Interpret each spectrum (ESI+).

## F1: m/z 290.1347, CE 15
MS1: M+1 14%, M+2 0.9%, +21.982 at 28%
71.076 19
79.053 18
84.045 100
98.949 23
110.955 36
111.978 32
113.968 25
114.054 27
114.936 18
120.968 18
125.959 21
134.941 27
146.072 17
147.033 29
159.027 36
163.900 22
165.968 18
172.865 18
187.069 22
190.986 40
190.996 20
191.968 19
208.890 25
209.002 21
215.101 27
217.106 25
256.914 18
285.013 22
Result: No formula scored well. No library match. It comes off at 65 s.

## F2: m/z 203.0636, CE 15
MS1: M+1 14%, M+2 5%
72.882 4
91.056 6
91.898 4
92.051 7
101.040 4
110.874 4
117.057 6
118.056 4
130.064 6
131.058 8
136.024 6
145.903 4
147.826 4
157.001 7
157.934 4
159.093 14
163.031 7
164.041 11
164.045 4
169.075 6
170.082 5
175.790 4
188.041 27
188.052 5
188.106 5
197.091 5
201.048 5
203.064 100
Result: Ion formula probably C11H11N2S+. It comes off at 363 s.

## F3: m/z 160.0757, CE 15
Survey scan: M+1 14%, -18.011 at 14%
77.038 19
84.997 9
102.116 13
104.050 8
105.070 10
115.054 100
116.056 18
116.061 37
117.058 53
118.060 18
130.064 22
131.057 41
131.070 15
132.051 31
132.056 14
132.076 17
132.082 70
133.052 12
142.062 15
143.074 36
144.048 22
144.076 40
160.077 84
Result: Ion formula probably C10H10NO+. May be an in-source fragment. It comes off at 101 s.

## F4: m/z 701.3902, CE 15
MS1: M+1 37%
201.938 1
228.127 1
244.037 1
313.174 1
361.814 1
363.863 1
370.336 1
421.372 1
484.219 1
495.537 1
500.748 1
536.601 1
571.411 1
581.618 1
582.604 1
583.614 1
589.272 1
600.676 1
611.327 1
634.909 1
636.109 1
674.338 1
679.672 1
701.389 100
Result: Ion formula probably C30H62NaO16+. This ion alone may not settle the call. It comes off at 224 s.

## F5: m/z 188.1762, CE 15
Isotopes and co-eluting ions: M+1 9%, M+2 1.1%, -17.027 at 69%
61.885 16
64.936 5
72.045 7 C3H6NO+
72.080 36
81.091 4
83.959 6
84.080 6
84.932 9
94.953 11
100.076 100 C5H10NO+
101.937 6
104.049 9
112.113 10 C7H14N+
117.111 8
122.939 4
122.955 8
124.956 5
125.981 9
128.053 4
134.887 9
138.962 7
142.031 11
154.983 4
154.993 8
158.099 7
171.149 9 C9H19N2O+
171.942 9
172.985 4
Result: Tentatively N1-Acetylspermidine, CC(=O)NCCCNCCCCN (C9H21N3O, [M+H]+). It comes off at 38 s.
Possible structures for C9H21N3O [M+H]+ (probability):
  N1-Acetylspermidine, CC(=O)NCCCNCCCCN, p=0.58
  something else, p=0.42

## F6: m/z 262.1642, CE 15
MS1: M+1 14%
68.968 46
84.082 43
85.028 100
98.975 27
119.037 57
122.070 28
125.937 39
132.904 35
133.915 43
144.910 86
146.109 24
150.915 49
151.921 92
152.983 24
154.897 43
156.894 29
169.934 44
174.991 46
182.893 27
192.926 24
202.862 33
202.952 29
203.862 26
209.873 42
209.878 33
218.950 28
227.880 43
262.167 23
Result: No formula scored well. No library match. It comes off at 105 s.

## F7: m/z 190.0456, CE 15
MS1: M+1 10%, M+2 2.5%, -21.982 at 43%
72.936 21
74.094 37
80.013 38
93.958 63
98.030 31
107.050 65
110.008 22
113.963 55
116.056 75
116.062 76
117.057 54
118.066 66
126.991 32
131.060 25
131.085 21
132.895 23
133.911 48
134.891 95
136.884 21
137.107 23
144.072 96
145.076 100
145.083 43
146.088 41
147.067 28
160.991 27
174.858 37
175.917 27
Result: No formula scored well. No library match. It comes off at 122 s.

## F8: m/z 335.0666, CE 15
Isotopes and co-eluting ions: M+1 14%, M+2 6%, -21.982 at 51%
102.022 7
129.872 5
134.885 6
149.908 7
151.034 6
152.032 14 C5H7NNaO3+
162.025 9
171.835 6
194.050 5
204.011 30
206.071 6
206.112 5
213.762 5
244.072 6
245.080 5 C12H14NaO4+
247.054 10 C12H11N2O2S+
247.212 11
248.035 100 C10H11NNaO3S+
267.781 5
268.759 5
270.959 6
279.344 9
280.287 8
292.077 6
293.055 36 C11H14N2NaO4S+
294.061 9
330.023 7
335.068 75 precursor
Result: Ion formula probably C13H16N2NaO5S+. It comes off at 133 s.
Possible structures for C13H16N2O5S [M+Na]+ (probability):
  Acetaminophen mercapturate, CC(=O)Nc1ccc(O)c(SCC(NC(C)=O)C(=O)O)c1, p=0.44
  something else, p=0.56

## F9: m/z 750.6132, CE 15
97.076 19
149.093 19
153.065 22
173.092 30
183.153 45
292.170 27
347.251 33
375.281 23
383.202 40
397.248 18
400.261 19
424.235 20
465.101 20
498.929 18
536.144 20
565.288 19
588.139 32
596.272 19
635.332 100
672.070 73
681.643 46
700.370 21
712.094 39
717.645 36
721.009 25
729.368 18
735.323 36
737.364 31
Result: No formula scored well. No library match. The spectrum may be mixed. It comes off at 357 s.

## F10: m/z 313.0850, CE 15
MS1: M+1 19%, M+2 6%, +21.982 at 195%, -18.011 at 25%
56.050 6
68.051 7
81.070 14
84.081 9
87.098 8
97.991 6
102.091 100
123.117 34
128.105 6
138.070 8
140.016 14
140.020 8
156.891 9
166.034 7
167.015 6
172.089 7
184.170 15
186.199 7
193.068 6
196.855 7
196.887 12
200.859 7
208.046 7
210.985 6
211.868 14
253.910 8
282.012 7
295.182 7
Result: No formula scored well. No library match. It comes off at 135 s.

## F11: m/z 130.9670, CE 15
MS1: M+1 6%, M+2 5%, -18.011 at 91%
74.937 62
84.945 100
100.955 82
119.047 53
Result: Likely inorganic or metal-containing ion. A better scan would help confirm this. It comes off at 269 s.

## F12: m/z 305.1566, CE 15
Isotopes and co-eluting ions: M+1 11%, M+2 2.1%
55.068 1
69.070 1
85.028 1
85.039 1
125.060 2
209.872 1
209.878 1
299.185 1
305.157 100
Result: No formula scored well. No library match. It comes off at 124 s.

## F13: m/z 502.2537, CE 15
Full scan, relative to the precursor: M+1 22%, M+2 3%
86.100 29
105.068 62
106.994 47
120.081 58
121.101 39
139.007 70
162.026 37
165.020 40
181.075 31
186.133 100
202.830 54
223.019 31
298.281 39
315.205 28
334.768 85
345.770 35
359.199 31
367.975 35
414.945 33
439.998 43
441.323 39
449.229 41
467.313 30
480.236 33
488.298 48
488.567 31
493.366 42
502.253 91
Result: No formula scored well. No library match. It comes off at 368 s.

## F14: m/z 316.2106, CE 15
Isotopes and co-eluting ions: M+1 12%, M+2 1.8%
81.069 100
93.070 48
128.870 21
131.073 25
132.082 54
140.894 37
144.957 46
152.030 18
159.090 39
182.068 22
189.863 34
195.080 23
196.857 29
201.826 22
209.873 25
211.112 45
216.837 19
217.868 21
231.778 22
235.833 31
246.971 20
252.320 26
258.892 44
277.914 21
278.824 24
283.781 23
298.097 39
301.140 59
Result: Ion formula probably C16H30NO5+. Much of the strong signal is not assigned to this ion. It comes off at 183 s.

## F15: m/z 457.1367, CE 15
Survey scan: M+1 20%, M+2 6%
83.061 8 C4H7N2+
96.045 7 C5H6NO+
107.063 3
120.977 4 C2HO6+
121.010 4
129.067 8 C5H9N2O2+
140.017 100 C6H6NOS+
141.020 4
142.011 3
145.059 4
149.006 8 C8H5OS+
151.001 3
166.033 44 C8H8NOS+
168.029 3
182.026 21 C6H6N4OS+•
182.034 3
183.040 5 C7H7N2O4+
190.031 5
208.043 51 C10H10NO2S+
209.043 4
242.101 3
311.067 6
328.093 12 C16H14N3O5+
329.102 3
382.104 25
382.114 10
383.111 6
440.109 3
Result: Likely acetaminophen glutathione conjugate, CC(=O)Nc1ccc(O)c(SCC(NC(=O)CCC(N)C(=O)O)C(=O)NCC(=O)O)c1 or a close isomer (C18H24N4O8S, [M+H]+). Likely class: Carboxylic acids and derivatives. It comes off at 121 s.
Possible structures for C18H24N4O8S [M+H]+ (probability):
  acetaminophen glutathione conjugate, CC(=O)Nc1ccc(O)c(SCC(NC(=O)CCC(N)C(=O)O)C(=O)NCC(=O)O)c1, p=0.71
  something else, p=0.29

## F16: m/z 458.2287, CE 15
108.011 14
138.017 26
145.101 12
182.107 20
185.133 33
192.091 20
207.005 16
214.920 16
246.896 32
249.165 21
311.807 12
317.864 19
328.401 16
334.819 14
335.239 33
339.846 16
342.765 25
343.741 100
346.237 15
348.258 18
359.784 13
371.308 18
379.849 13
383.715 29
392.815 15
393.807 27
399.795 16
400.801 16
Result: No formula scored well. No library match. It comes off at 352 s.

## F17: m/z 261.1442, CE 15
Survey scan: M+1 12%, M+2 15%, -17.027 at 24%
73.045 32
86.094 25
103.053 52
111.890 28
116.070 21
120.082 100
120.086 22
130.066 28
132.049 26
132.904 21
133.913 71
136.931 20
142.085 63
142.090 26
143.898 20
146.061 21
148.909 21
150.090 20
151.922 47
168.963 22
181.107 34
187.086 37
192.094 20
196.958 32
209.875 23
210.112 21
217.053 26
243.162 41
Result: No formula scored well. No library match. It comes off at 136 s.

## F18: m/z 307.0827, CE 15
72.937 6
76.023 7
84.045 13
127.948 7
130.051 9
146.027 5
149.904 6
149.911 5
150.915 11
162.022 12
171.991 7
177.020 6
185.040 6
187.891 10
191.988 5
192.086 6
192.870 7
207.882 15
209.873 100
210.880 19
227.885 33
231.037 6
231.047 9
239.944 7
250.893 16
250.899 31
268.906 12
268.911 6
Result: No formula scored well. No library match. It comes off at 79 s.

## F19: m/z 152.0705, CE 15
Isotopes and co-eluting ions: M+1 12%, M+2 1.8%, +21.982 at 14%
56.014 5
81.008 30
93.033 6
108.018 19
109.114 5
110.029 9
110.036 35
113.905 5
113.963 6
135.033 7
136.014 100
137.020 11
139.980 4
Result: Ion formula probably C8H10NO2+. Much of the strong signal is not assigned to this ion. It comes off at 109 s.

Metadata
Mass spectrometer: Waters SYNAPT G2-S
